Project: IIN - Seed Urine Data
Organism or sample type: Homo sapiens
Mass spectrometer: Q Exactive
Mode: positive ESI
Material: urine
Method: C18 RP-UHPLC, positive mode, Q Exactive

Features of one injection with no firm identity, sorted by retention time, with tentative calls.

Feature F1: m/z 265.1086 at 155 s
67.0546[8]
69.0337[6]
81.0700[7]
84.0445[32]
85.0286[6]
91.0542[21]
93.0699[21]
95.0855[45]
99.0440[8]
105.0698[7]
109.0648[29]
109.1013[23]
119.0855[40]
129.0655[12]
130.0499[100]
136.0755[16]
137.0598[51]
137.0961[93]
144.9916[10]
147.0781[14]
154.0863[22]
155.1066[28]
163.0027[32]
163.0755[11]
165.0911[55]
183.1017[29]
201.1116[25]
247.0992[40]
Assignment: Precursor loses H2O to 247.0992. Small ions: 155.1066 C9H15O2+, 137.0961 C9H13O+, 136.0755 C8H10NO+, 119.0855 C9H11+, 109.1013 C8H13+, 109.0648 C7H9O+, 105.0698 C8H9+, 99.0440 C5H7O2+, 95.0855 C7H11+, 93.0699 C7H9+, 91.0542 C7H7+, 85.0286 C4H5O2+, 84.0445 C4H6NO+, 81.0700 C6H9+, 69.0337 C4H5O+, 67.0546 C5H7+. Formula: undetermined. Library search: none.

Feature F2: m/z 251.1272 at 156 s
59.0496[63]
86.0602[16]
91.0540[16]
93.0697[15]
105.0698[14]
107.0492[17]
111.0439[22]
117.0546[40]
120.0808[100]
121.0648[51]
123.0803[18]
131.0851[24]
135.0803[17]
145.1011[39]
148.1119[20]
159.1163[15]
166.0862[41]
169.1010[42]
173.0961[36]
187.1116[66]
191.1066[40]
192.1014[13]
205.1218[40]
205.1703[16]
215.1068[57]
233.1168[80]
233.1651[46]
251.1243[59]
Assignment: Precursor loses H2O to 233.1168, 2 H2O to 215.1068, CH2O2 to 205.1218, CH2O2 + H2O to 187.1116. Small ions: 159.1163 C12H15+, 148.1119 C10H14N+, 145.1011 C11H13+, 135.0803 C9H11O+, 131.0851 C10H11+, 123.0803 C8H11O+, 121.0648 C8H9O+, 120.0808 C8H10N+, 117.0546 C5H9O3+, 111.0439 C6H7O2+, 107.0492 C7H7O+, 105.0698 C8H9+, 93.0697 C7H9+, 91.0540 C7H7+, 86.0602 C4H8NO+, 59.0496 C3H7O+. Formula: undetermined. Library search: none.

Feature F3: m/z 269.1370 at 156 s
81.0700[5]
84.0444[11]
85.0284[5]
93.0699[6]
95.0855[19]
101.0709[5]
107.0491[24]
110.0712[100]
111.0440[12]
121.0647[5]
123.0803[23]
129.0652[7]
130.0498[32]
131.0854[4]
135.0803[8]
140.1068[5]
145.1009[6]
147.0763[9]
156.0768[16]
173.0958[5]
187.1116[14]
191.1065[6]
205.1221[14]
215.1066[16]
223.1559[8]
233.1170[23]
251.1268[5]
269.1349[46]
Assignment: Ion formula probably C14H21O5+. This ion alone may not settle the call.

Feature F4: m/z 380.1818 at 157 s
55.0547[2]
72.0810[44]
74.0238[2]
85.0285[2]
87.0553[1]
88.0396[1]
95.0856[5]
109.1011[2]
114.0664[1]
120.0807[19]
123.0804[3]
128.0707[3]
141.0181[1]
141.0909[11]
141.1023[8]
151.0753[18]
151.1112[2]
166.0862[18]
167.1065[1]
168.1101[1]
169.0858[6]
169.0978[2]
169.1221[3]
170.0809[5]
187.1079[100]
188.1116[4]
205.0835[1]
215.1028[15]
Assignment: [M+H]+ of C18H25N3O6; a weak lead is Asp-Val-Phe, CC(C)C(NC(=O)C(N)CC(=O)O)C(=O)NC(Cc1ccccc1)C(=O)O or something close to it.
Candidates for C18H25N3O6 [M+H]+, with the chance of each: Asp-Val-Phe, CC(C)C(NC(=O)C(N)CC(=O)O)C(=O)NC(Cc1ccccc1)C(=O)O: 0.29; something else: 0.71
Peak assignments: 215.1028: C9H15N2O4+; 187.1079: C8H15N2O3+; 170.0809: C8H12NO3+; 169.0858: C9H13O3+; 166.0862: C9H12NO2+; 151.0753: C9H11O2+; 141.1023: C7H13N2O+; 141.0909: C8H13O2+; 120.0807: C8H10N+; 95.0856: C7H11+; 72.0810: C4H10N+

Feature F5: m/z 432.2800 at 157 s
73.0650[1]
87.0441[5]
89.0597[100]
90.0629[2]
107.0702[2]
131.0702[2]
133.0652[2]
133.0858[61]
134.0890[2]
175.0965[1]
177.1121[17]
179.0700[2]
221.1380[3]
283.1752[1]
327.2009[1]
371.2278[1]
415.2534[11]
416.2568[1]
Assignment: Likely Nonaethylene glycol, OCCOCCOCCOCCOCCOCCOCCOCCOCCO (C18H38O10, [M+NH4]+). Class: Organooxygen compounds.
Candidates for C18H38O10 [M+NH4]+, with the chance of each: Nonaethylene glycol, OCCOCCOCCOCCOCCOCCOCCOCCOCCO: 0.88; something else: 0.12
Peak assignments: 415.2534: C18H39O10+ (loss of NH3); 177.1121: C8H17O4+; 133.0858: C6H13O3+; 89.0597: C4H9O2+; 87.0441: C4H7O2+

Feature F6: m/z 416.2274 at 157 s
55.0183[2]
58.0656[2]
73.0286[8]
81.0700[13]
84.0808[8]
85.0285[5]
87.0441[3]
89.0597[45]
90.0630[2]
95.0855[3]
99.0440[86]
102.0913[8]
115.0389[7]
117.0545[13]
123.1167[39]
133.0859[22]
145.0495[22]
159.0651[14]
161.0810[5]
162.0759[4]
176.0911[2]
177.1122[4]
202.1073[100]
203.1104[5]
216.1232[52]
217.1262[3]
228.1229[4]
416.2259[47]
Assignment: Ion formula probably C20H34NO8+.
Peak assignments: 416.2259: C20H34NO8+ (precursor); 216.1232: C10H18NO4+; 202.1073: C9H16NO4+; 161.0810: C7H13O4+; 159.0651: C7H11O4+; 145.0495: C6H9O4+; 133.0859: C6H13O3+; 123.1167: C9H15+; 117.0545: C5H9O3+; 115.0389: C5H7O3+; 102.0913: C5H12NO+; 99.0440: C5H7O2+; 89.0597: C4H9O2+; 85.0285: C4H5O2+; 84.0808: C5H10N+; 81.0700: C6H9+; 73.0286: C3H5O2+

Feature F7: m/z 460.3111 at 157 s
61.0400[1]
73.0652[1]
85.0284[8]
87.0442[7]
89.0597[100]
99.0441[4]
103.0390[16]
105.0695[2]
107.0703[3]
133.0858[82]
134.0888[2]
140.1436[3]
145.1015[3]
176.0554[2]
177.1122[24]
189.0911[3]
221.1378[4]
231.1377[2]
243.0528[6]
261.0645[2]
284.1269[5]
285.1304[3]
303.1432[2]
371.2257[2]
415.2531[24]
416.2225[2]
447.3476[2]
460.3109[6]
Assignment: [M+NH4]+ of C20H42O10; best candidate, uncertain: PEG-10EO, CCOCCOCCOCCOCCOCCOCCOCCOCCOCCO. Class: Organooxygen compounds.
Candidates for C20H42O10 [M+NH4]+, with the chance of each: PEG-10EO, CCOCCOCCOCCOCCOCCOCCOCCOCCOCCO: 0.53; something else: 0.47
Peak assignments: 460.3109: C20H46NO10+ (precursor); 415.2531: C18H39O10+ (loss of C2H7N); 221.1378: C10H21O5+; 177.1122: C8H17O4+; 133.0858: C6H13O3+; 103.0390: C4H7O3+; 89.0597: C4H9O2+; 87.0442: C4H7O2+; 85.0284: C4H5O2+

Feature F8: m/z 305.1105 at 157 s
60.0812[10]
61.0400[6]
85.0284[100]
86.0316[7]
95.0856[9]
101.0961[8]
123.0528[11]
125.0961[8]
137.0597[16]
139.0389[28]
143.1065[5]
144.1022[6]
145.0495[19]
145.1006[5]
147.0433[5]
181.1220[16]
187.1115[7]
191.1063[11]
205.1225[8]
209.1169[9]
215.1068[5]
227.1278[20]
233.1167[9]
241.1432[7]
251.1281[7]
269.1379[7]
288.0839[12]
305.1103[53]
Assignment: Likely formula C13H18N2O5 ([M+Na]+, ion C13H18N2NaO5+). This scan alone may not settle the call.
Peak assignments: 305.1103: C13H18N2NaO5+ (precursor); 288.0839: C13H15NNaO5+ (loss of NH3); 209.1169: C12H17O3+ (loss of CHN2NaO2); 191.1063: C12H15O2+; 181.1220: C11H17O2+; 147.0433: C9H7O2+; 145.1006: C11H13+; 145.0495: C6H9O4+; 144.1022: C7H14NO2+; 143.1065: C8H15O2+; 139.0389: C7H7O3+; 137.0597: C8H9O2+; 125.0961: C8H13O+; 123.0528: C4H8N2NaO+; 101.0961: C6H13O+; 95.0856: C7H11+; 85.0284: C4H5O2+; 60.0812: C3H10N+
